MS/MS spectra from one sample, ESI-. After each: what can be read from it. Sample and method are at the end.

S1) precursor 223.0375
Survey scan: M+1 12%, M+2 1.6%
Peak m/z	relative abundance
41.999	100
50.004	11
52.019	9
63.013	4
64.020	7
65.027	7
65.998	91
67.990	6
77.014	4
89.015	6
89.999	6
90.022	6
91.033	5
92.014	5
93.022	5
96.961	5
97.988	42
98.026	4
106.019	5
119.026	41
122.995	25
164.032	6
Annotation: C9H7N2O5-; most likely C8H6N2O3 as [M+HCOO]-. No structure assigned. Another ion of the same compound would help confirm this. Retention time: 0.5 min. Energy setting: 30.
Annotated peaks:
m/z 98.026 C4H4NO2-
m/z 97.988 C3NO3-
m/z 77.014 C4HN2-
m/z 65.998 C3NO-
m/z 64.020 C4H2N-
m/z 52.019 C3H2N-
m/z 50.004 C3N-
m/z 41.999 CNO-

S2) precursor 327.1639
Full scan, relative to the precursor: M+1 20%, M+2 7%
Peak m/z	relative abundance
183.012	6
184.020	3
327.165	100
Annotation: C17H27O4S-; most likely C17H28O4S as [M-H]-. No structure assigned. Likely class: Benzene and substituted derivatives. Retention time: 0.5 min. Energy setting: 30.
Annotated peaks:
m/z 327.165 precursor
m/z 183.012 C8H7O3S-

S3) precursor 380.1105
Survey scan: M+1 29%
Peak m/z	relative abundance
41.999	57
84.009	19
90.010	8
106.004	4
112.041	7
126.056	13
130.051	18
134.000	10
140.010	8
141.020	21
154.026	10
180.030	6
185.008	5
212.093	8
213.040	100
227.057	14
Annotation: Ranked ion formulas (unconfirmed): C16H18N3O8- 0.54. Top candidate: [M-H]- of C16H19N3O8. If C16H18N3O8-: assigned ions: 227.057 C10H11O6-, 213.040 C9H9O6-, 212.093 C10H14NO4-, 185.008 C7H5O6-, 180.030 C8H6NO4-, 154.026 C5H4N3O3-, 141.020 C6H5O4-, 140.010 C4H2N3O3-, 130.051 C5H8NO3-, 126.056 C6H8NO2-, 112.041 C5H6NO2-, 106.004 C4N3O-, 90.010 C4N3-, 84.009 C3H2NO2-, 41.999 CNO-. Retention time: 0.5 min. Energy setting: 30.

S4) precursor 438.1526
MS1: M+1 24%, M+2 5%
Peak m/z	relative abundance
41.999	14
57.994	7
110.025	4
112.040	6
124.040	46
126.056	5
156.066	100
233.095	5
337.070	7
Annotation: Low-mass fragments fit 112.040 C5H6NO2-. Ranked ion formulas (unconfirmed): C19H24N3O9- 0.35. Retention time: 0.5 min. Energy setting: 30.

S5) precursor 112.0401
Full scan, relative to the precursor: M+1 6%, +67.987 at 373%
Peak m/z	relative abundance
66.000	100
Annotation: [M-H]- of C5H7NO2; a weak lead is Ethyl cyanoacetate, CCOC(=O)CC#N or something close to it. Retention time: 0.6 min. Energy setting: 30.
Structure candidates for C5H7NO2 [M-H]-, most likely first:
Ethyl cyanoacetate, CCOC(=O)CC#N (0.48)
none of these (0.52)
Annotated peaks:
m/z 66.000 C3NO- (loss of C2H6O)

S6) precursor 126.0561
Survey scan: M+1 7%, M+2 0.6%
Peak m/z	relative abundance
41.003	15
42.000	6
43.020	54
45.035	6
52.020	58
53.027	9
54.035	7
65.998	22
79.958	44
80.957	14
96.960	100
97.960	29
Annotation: Composition C6H8NO2-; not identified further. Some main peaks are unassigned, so the spectrum may be mixed. Retention time: 0.6 min. Energy setting: 30.

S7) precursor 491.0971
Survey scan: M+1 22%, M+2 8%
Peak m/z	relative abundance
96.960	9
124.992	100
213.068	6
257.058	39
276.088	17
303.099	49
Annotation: Ranked ion formulas (unconfirmed): C18H23N2O12S- 0.10. Retention time: 0.5 min. Energy setting: 30.

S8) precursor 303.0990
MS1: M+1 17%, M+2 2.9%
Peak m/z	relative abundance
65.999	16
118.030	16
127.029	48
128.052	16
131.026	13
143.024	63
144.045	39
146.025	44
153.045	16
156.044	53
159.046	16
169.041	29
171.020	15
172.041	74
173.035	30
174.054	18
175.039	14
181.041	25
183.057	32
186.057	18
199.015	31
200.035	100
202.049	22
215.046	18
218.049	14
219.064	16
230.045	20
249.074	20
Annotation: C15H15N2O5-; most likely C15H16N2O5 as [M-H]-. No structure assigned. Retention time: 0.5 min. Energy setting: 30.
Annotated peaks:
m/z 230.045 C12H8NO4- (loss of C3H7NO)
m/z 219.064 C12H11O4- (loss of C3H4N2O)
m/z 215.046 C11H7N2O3- (loss of C4H8O2)
m/z 202.049 C11H8NO3-
m/z 200.035 C11H6NO3-
m/z 186.057 C11H8NO2-
m/z 183.057 C11H7N2O-
m/z 175.039 C10H7O3-
m/z 174.054 C10H8NO2-
m/z 173.035 C9H5N2O2-
m/z 172.041 C10H6NO2-
m/z 159.046 C10H7O2-
m/z 156.044 C10H6NO-
m/z 144.045 C9H6NO-
m/z 118.030 C7H4NO-
m/z 65.999 C3NO-

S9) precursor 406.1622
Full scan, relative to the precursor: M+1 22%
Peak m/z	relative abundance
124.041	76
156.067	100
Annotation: Tentative composition C19H24N3O7-. Retention time: 0.5 min. Energy setting: 30.
Annotated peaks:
m/z 156.067 C7H10NO3-
m/z 124.041 C6H6NO2-

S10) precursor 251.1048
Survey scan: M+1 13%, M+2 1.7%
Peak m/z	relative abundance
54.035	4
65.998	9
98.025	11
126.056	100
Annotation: Tentative composition C12H15N2O4-. Retention time: 0.5 min. Energy setting: 30.
Annotated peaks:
m/z 126.056 C6H8NO2-
m/z 98.025 C4H4NO2-
m/z 65.998 C3NO-
m/z 54.035 C3H4N-

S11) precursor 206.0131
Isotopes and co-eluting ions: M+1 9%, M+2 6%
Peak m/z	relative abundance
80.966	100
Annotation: C6H8NO5S-; most likely C6H9NO5S as [M-H]-. No structure assigned. Retention time: 0.5 min. Energy setting: 30.
Structure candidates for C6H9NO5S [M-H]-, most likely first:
1-ethyl-2,5-dioxopyrrolidine-3-sulfonic acid, CCN1C(=O)CC(S(=O)(=O)O)C1=O (0.15)
none of these (0.85)
Annotated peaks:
m/z 80.966 HO3S-

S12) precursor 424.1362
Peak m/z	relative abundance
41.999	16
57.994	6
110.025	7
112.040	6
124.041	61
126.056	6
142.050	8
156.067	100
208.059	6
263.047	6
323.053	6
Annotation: Low-mass fragments fit 112.040 C5H6NO2-, 110.025 C5H4NO2-. Ranked ion formulas (unconfirmed): C18H22N3O9- 0.35. Retention time: 0.5 min. Energy setting: 30.

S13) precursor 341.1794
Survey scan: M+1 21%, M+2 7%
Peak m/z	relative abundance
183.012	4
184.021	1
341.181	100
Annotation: C18H29O4S-; most likely C18H30O4S as [M-H]-. No structure assigned. Likely class: Benzene and substituted derivatives. Retention time: 0.5 min. Energy setting: 30.
Annotated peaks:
m/z 341.181 precursor
m/z 183.012 C8H7O3S-

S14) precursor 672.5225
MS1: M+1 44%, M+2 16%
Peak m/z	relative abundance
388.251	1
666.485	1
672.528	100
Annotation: Tentative composition C37H72N2O6P-. The selected precursor is its M+1 isotope peak. Retention time: 0.5 min. Energy setting: 30.

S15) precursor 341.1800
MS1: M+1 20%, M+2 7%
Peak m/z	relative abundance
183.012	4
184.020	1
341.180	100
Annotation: C18H29O4S-; most likely C18H30O4S as [M-H]-. No structure assigned. Likely class: Benzene and substituted derivatives. Retention time: 0.5 min. Energy setting: 30.
Annotated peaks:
m/z 341.180 precursor
m/z 183.012 C8H7O3S-

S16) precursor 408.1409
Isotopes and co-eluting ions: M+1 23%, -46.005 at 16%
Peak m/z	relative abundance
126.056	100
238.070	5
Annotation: Tentative composition C18H22N3O8-. Retention time: 0.5 min. Energy setting: 30.
Annotated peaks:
m/z 238.070 C11H12NO5-
m/z 126.056 C6H8NO2-

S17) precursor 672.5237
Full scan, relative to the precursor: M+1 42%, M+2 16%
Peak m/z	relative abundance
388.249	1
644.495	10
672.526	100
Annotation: Tentative composition C37H72N2O6P-. The selected precursor is its M+1 isotope peak. Retention time: 0.5 min. Energy setting: 30.

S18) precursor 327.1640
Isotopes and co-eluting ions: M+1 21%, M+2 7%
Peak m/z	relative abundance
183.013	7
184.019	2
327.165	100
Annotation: C17H27O4S-; most likely C17H28O4S as [M-H]-. No structure assigned. Likely class: Benzene and substituted derivatives. Retention time: 0.5 min. Energy setting: 30.
Annotated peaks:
m/z 327.165 precursor
m/z 183.013 C8H7O3S-

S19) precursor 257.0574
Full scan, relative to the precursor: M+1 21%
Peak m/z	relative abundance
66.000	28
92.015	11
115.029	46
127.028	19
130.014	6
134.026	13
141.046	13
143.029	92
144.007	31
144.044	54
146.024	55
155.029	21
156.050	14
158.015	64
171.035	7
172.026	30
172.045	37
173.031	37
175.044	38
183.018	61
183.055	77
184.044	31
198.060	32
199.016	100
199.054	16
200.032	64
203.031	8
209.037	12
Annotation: Tentative composition C13H9N2O4-. Retention time: 0.5 min. Energy setting: 30.

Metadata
Acquired on: ABI Sciex 6600 TripleTOF
Study design: Two symbiotic corals, the stony coral Galaxea fascicularis and the soft coral Clavularia inflata, were exposed to acute heat stress (33 °C for 72 h) or kept at 27 °C. Whole holobiont metabolomes were compared to identify lineage-specific thermal responses.
Preparation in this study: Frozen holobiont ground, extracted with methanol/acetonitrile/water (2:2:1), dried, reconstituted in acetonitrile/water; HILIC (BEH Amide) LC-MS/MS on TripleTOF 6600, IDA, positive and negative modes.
Method: HILIC, negative mode
Run type: pooled QC
Sample metadata: material: Holobiont; chromatography: HILIC; ACQUITY UPLC BEH Amide (100 x 2.1mm,1.7um)
Data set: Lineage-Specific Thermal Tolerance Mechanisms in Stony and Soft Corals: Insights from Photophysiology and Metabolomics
